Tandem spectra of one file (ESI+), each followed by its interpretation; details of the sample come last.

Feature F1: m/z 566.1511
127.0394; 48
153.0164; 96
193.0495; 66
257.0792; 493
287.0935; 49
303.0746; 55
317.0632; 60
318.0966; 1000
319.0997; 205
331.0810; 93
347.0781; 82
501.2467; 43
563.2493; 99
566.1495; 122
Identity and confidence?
Ion formula probably C25H28NO14+. This scan alone may not settle the call. RT = 271 s

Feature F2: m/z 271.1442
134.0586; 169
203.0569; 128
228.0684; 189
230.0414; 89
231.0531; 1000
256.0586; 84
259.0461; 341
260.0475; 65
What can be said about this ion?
Ion formula C16H19N2O2+; adduct and structure open. This scan alone may not settle the call. Much of the strong signal is not assigned to this ion. RT = 286 s

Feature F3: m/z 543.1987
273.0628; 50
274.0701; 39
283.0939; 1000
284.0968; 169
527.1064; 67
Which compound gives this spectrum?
[2M+Na]+ of C15H16O4; a weak lead is Isomeranzin, COc1ccc2ccc(=O)oc2c1CC(=O)C(C)C or something close to it. Likely class: Coumarins and derivatives. Another ion of the same compound would help confirm this. RT = 297 s

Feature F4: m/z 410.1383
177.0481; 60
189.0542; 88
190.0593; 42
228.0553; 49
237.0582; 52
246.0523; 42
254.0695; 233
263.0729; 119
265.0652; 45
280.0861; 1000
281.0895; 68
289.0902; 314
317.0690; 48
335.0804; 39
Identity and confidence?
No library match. Ranked ion formulas (unconfirmed): C18H24N3O6S+ (score 0.20, explains 100%). RT = 322 s

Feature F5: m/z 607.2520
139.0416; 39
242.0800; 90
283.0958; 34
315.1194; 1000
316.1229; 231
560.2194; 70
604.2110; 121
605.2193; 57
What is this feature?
Ion formula probably C32H40NaO10+. RT = 294 s

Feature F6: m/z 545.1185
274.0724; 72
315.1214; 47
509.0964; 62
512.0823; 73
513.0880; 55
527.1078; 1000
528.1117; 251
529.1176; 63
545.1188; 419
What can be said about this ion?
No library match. Ranked ion formulas (unconfirmed): C28H21N2O10+ (score 0.63, explains 83%). If right, neutral C28H20N2O10, [M+H]+. Under C28H21N2O10+: fragment formulas: 527.1078 C28H19N2O9+, 513.0880 C27H17N2O9+, 509.0964 C28H17N2O8+. Losses from the precursor: H2O to 527.1078. RT = 293 s

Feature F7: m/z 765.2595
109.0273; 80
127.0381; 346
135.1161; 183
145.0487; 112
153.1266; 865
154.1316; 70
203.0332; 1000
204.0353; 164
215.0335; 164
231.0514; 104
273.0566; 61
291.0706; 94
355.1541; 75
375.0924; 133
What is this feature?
Ion formula probably C36H45O18+. RT = 320 s

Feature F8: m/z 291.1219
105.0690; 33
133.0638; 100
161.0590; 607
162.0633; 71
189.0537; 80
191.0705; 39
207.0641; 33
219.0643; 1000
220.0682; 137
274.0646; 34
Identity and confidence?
Assigned ions: 219.0643 C12H11O4+, 161.0590 C10H9O2+, 133.0638 C9H9O+. C16H19O5+; most likely C16H18O5 as [M+H]+. No structure assigned. Likely class: Coumarins and derivatives. RT = 279 s.
Possible structures (probability): 10% Isosibiricin, COc1cc(OC)c2ccc(=O)oc2c1CC(=O)C(C)C as [M+H]+ | 4% Sibiricin, COc1cc(OC)c2ccc(=O)oc2c1CC1OC1(C)C as [M+H]+ | 3% Isomexoticin, COc1cc(OC)c2ccc(=O)oc2c1CC(O)C(C)(C)O as [M+H-H2O]+ | 83% other

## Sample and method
Source given for the study: food metagenome
MS platform: maXis
Setting: solid material, frozen
Food category: food_source_plant
Method: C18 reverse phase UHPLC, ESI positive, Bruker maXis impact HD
Material: Grapefruit_peel
Extract: ethanol-water (19:1)
Data set: GFOP - Food - Beverage - Data set 1
MassIVE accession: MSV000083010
